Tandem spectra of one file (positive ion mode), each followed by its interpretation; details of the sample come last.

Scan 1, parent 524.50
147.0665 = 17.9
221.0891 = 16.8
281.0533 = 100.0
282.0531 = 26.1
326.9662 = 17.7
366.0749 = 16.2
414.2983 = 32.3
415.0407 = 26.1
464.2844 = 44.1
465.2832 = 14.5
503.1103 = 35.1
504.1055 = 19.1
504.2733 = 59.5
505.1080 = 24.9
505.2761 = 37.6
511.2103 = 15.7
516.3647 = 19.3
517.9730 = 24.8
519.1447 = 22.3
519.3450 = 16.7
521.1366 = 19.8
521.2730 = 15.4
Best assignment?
Likely siloxane background ion. This scan alone may not settle the call. (p = 0.93). Eluted at 683 s.

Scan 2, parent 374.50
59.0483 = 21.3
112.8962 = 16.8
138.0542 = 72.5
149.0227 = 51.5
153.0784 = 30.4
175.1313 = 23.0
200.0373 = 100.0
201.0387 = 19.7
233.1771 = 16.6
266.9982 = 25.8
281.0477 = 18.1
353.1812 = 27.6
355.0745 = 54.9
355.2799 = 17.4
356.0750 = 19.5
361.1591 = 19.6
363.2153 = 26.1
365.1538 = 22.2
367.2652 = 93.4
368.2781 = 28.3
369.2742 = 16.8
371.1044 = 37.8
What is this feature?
Likely siloxane background ion. This scan alone may not settle the call. (p = 0.93). Eluted at 685 s.

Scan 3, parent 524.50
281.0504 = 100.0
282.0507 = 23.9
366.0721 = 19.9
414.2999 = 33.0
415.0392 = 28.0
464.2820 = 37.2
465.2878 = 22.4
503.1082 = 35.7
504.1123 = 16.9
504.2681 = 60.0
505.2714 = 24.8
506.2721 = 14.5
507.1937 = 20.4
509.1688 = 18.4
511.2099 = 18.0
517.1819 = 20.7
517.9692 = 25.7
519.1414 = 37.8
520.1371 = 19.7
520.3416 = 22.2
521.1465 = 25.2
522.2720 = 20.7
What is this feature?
Likely siloxane background ion. This scan alone may not settle the call. (p = 0.93). Eluted at 684 s.

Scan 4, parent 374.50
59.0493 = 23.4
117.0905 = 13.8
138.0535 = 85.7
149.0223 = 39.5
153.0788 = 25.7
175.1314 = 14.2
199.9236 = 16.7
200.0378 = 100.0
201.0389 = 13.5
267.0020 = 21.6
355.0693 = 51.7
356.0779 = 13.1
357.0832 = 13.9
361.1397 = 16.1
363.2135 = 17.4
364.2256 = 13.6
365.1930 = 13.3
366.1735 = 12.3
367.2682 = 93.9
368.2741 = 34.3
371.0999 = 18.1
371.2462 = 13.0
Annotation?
Likely siloxane background ion. This scan alone may not settle the call. (p = 0.93). Eluted at 684 s.

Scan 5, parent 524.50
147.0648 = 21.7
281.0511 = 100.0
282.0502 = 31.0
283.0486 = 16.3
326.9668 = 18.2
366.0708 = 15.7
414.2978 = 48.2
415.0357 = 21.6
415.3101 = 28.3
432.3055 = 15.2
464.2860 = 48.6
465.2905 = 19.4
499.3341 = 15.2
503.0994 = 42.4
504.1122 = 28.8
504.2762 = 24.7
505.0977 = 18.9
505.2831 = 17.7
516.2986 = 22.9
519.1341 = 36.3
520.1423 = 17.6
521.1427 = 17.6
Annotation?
Likely siloxane background ion. This scan alone may not settle the call. (p = 0.93). Eluted at 686 s.

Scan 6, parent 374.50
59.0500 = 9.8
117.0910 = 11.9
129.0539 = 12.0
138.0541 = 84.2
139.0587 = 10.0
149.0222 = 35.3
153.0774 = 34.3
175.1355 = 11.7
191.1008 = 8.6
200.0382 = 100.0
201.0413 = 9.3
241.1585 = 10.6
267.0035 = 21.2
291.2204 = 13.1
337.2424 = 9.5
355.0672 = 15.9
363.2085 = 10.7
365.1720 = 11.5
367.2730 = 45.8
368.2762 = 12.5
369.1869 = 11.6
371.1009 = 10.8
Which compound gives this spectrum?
Likely siloxane background ion. This scan alone may not settle the call. (p = 0.93). Eluted at 683 s.

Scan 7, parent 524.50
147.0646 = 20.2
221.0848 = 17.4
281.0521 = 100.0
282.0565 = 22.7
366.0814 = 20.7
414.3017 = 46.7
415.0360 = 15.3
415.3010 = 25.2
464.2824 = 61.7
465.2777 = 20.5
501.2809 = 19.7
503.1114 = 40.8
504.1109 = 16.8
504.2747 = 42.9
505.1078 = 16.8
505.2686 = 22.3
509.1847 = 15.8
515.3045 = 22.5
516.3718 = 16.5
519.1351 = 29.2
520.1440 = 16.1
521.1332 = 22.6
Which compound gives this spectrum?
Likely siloxane background ion. This scan alone may not settle the call. (p = 0.93). Eluted at 683 s.

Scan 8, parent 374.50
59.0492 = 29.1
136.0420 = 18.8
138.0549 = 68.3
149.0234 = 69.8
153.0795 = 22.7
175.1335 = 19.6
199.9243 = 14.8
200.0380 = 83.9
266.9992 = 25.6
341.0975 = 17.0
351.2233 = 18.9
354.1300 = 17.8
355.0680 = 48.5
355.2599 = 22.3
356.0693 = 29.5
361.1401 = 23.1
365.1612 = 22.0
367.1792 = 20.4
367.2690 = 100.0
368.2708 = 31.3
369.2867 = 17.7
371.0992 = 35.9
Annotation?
Likely siloxane background ion. This scan alone may not settle the call. (p = 0.93). Eluted at 685 s.

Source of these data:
Species: Homo sapiens
Instrument: TripleTOF 5600+
Clinical group: NASH with hepatocellular carcinoma
Material: serum
Method: SWATH positive mode
Study: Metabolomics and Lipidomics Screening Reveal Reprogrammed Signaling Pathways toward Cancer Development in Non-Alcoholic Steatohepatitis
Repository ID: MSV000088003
